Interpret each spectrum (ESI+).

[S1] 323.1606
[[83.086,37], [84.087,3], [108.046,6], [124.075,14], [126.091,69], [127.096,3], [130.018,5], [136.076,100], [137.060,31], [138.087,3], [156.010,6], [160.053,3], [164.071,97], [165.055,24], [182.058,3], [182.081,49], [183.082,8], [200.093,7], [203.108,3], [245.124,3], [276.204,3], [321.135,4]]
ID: Composition C16H23N2O5+; not identified further. This scan alone may not settle the call. Retention time: 2.6 min.
Annotated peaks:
83.086 C6H11+
124.075 C7H10NO+ (loss of C9H13NO4)
126.091 C7H12NO+ (loss of C9H11NO4)
136.076 C8H10NO+ (loss of C8H13NO4)
137.060 C8H9O2+ (loss of C8H14N2O3)
164.071 C9H10NO2+ (loss of C7H13NO3)
165.055 C9H9O3+ (loss of C7H14N2O2)
182.081 C9H12NO3+ (loss of C7H11NO2)
200.093 C9H14NO4+ (loss of C7H9NO)

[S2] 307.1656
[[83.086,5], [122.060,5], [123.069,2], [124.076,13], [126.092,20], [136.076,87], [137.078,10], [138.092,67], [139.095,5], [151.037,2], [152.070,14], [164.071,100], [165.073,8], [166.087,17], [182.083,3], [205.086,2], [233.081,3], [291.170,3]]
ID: Ion formula probably C16H23N2O4+. This spectrum alone may not be enough to confirm it. Retention time: 2.7 min.
Annotated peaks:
83.086 C6H11+
122.060 C7H8NO+ (loss of C9H15NO3)
124.076 C7H10NO+ (loss of C9H13NO3)
126.092 C7H12NO+ (loss of C9H11NO3)
136.076 C8H10NO+ (loss of C8H13NO3)
138.092 C8H12NO+ (loss of C8H11NO3)
152.070 C8H10NO2+ (loss of C8H13NO2)
164.071 C9H10NO2+ (loss of C7H13NO2)
166.087 C9H12NO2+ (loss of C7H11NO2)

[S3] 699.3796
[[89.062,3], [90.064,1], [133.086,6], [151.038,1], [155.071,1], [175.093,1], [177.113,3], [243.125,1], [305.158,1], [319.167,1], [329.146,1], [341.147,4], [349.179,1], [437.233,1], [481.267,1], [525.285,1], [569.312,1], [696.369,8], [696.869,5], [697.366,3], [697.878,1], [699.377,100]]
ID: Small ions: 155.071 C8H11O3+, 133.086 C6H13O3+. Often a marker: 133.086 (polyethylene glycol unit); isomers are possible. Formula: undetermined. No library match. Retention time: 2.8 min.

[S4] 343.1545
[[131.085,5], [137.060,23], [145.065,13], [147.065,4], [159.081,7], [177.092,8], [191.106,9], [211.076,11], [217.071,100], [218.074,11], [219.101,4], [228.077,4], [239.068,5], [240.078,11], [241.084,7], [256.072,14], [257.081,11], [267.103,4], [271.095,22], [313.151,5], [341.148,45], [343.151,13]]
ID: Ion C20H23O5+, likely [M+H]+ of C20H22O5; structure open. Much of the strong signal is not assigned to this ion. Retention time: 2.8 min.

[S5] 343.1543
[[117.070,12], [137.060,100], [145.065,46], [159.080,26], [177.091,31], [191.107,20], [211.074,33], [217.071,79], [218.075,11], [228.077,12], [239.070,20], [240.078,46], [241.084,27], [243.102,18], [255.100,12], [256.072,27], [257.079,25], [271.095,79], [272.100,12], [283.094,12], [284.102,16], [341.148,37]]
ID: Small ions: 117.070 C9H9+. Formula: undetermined. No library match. Retention time: 2.9 min.

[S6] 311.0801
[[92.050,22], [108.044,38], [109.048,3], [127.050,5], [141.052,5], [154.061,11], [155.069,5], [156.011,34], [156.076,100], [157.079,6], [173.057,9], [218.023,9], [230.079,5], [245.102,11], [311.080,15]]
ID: [M+H]+ of C12H14N4O4S, probably Sulfadimethoxine, COc1cc(NS(=O)(=O)c2ccc(N)cc2)nc(OC)n1. Retention time: 2.9 min.
Annotated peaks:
92.050 C6H6N+ (*c1ccc(N)cc1)
108.044 C6H6NO+
127.050 C5H7N2O2+ (loss of C7H8N2O2S)
154.061 C6H8N3O2+ (*Nc1cc(OC)nc(OC)n1)
156.011 C6H6NO2S+ (*S(=O)(=O)c1ccc(N)cc1)
156.076 C6H10N3O2+ (*Nc1cc(OC)nc(OC)n1)
218.023 C6H8N3O4S+ (*S(=O)(=O)Nc1cc(OC)nc(OC)n1)
311.080 C12H15N4O4S+ precursor
Chance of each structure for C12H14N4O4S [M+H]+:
Sulfadimethoxine, COc1cc(NS(=O)(=O)c2ccc(N)cc2)nc(OC)n1, p=0.79
sulphamoprine, COc1cc(OC)nc(NS(=O)(=O)c2ccc(N)cc2)n1, p=0.09
Sulfadoxine, COc1ncnc(NS(=O)(=O)c2ccc(N)cc2)c1OC, p=0.05
none of these, p=0.07

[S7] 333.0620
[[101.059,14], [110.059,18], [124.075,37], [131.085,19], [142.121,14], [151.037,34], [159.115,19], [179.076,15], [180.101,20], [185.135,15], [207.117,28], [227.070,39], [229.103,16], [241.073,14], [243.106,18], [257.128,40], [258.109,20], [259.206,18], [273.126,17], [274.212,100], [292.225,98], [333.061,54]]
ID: Ion formula probably C16H13O8+. This scan alone may not settle the call. Much of the strong signal is not assigned to this ion. Retention time: 2.9 min.

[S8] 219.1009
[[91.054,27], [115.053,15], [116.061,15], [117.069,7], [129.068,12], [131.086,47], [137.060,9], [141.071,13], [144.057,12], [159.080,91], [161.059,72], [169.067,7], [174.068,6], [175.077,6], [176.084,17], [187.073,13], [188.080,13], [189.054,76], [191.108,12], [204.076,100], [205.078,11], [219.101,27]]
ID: Composition C13H15O3+; not identified further. Retention time: 3.0 min.
Annotated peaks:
91.054 C7H7+ (loss of C6H8O3)
116.061 C9H8+•
131.086 C10H11+ (loss of C3H4O3)
137.060 C8H9O2+ (loss of C5H6O)
141.071 C11H9+ (loss of C2H6O3)
144.057 C10H8O+•
159.080 C11H11O+ (loss of C2H4O2)
161.059 C10H9O2+ (loss of C3H6O)
176.084 C11H12O2+•
189.054 C11H9O3+ (loss of C2H6)
191.108 C12H15O2+ (loss of CO)
219.101 C13H15O3+ precursor

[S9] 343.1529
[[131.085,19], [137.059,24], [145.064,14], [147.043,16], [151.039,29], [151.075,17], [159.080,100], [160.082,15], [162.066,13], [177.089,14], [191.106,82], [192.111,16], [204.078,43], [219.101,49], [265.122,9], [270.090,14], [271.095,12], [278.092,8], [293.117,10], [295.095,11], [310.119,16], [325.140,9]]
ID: Ion formula probably C20H23O5+. This scan alone may not settle the call. Retention time: 3.0 min.

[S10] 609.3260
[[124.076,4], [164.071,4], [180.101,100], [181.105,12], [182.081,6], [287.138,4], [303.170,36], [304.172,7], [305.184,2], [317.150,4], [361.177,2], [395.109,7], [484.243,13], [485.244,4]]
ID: Ion C33H45N4O7+, likely [M+H]+ of C33H44N4O7; structure open. Likely class: Tetrapyrroles and derivatives. Retention time: 3.1 min.
Annotated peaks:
180.101 C10H14NO2+
182.081 C9H12NO3+
Chance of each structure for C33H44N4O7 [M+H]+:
CCC1=C(C)C(Cc2[nH]c(Cc3[nH]c(CC4NC(=O)C(C)=C4CCO)c(C)c3CCC(=O)O)c(CCC(=O)O)c2C)NC1=O, p=0.30
CC=C1C(=O)NC(Cc2[nH]c(Cc3[nH]c(=CC4NC(=O)C(C)C4CC)c(=CO)c3CCC(=O)O)c(CCC(=O)O)c2C)C1C, p=0.04
CCC1C(=O)NC(Cc2[nH]c(Cc3[nH]c(C=C4NC(=O)C(C)C4CC)c(C)c3CCC(=O)O)c(CCC(=O)O)c2C)C1=CO, p=0.04
none of these, p=0.62

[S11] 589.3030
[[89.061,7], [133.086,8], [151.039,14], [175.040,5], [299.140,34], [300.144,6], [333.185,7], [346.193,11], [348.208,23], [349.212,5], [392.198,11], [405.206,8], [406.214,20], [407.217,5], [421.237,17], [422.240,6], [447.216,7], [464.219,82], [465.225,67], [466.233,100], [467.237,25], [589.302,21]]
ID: Ion C33H41N4O6+, likely [M+H]+ of C33H40N4O6; structure open. Likely class: Tetrapyrroles and derivatives. Retention time: 3.2 min.
Annotated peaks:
151.039 C8H7O3+
175.040 C10H7O3+
299.140 C17H19N2O3+
333.185 C23H25O2+
346.193 C22H24N3O+
348.208 C22H26N3O+
392.198 C23H26N3O3+ (loss of C10H15NO3)
405.206 C26H29O4+ (loss of C7H12N4O2)
406.214 C24H28N3O3+ (loss of C9H13NO3)
464.219 C26H30N3O5+ (loss of C7H11NO)
466.233 C26H32N3O5+ (loss of C7H9NO)
589.302 C33H41N4O6+ precursor
Chance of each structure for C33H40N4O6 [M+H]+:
CC=C1C(=CC2=NC(=Cc3[nH]c(CC4NC(=O)C(CC)=C4C)c(C)c3CCC(=O)O)C(CCC(=O)O)=C2C)NC(=O)C1C (in silico), p=0.13
none of these, p=0.87

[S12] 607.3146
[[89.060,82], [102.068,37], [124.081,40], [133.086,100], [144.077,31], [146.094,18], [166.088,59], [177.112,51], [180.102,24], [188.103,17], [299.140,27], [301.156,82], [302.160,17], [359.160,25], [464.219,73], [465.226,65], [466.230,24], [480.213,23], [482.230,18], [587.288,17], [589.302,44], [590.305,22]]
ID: Ion formula probably C33H43N4O7+. Likely class: Tetrapyrroles and derivatives. This scan alone may not settle the call. Retention time: 3.2 min.
Annotated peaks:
144.077 C5H10N3O2+
180.102 C10H14NO2+
188.103 C7H14N3O3+
299.140 C17H19N2O3+
301.156 C17H21N2O3+
359.160 C19H23N2O5+
464.219 C26H30N3O5+ (loss of C7H13NO2)
465.226 C26H31N3O5+•
480.213 C26H30N3O6+ (loss of C7H13NO)
482.230 C26H32N3O6+ (loss of C7H11NO)
589.302 C33H41N4O6+ (loss of H2O)

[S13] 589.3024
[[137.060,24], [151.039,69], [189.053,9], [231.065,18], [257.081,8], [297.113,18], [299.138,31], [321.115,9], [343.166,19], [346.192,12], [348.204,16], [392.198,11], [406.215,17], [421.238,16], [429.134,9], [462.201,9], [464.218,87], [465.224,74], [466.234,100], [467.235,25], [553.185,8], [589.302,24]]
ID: Ion C33H41N4O6+, likely [M+H]+ of C33H40N4O6; structure open. Retention time: 3.2 min.
Annotated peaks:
137.060 C8H9O2+
151.039 C8H7O3+
231.065 C13H11O4+
257.081 C15H13O4+
297.113 C18H17O4+
343.166 C19H23N2O4+
346.192 C22H24N3O+
348.204 C19H28N2O4+•
392.198 C23H26N3O3+ (loss of C10H15NO3)
421.238 C27H33O4+ (loss of C6H8N4O2)
429.134 C26H21O6+ (loss of C7H20N4)
464.218 C26H30N3O5+ (loss of C7H11NO)
466.234 C26H32N3O5+ (loss of C7H9NO)
589.302 C33H41N4O6+ precursor
Chance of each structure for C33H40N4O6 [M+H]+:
C=CC1=C(C)C(CC2=NC(=Cc3[nH]c(CC4NC(=O)C(C)=C4CC)c(C)c3CCC(=O)O)C(CCC(=O)O)=C2C)NC1=O, p=0.48
none of these, p=0.52

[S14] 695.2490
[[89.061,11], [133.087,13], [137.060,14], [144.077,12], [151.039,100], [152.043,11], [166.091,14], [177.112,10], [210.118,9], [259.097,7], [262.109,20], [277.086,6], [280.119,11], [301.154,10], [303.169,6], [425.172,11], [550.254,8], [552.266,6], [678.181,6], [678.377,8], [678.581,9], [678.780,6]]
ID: Small ions: 144.077 C5H10N3O2+, 137.060 C8H9O2+, 133.087 C6H13O3+. Formula: undetermined. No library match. Retention time: 3.2 min.

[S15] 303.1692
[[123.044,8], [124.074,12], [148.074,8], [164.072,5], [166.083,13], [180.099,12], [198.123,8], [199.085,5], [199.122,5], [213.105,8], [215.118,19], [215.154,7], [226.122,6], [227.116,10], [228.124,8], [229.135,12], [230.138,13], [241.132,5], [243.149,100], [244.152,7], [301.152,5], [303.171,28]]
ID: Ion formula probably C17H23N2O3+. This scan alone may not settle the call. Retention time: 3.3 min.

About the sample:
Sample: blank or medium control
